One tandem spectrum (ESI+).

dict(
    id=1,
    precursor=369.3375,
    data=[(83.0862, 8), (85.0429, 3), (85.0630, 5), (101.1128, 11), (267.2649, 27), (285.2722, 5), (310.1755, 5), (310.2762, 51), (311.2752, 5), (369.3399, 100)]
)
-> Ion formula probably C23H45O3+. Another ion of the same compound would help confirm this. Eluted at 241 s.

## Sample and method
Method: positive mode
Run type: pooled QC
Dataset: Metabolomics Workbench ST000674 - GNPS - Bmal1-ethanol based diet and liver injury
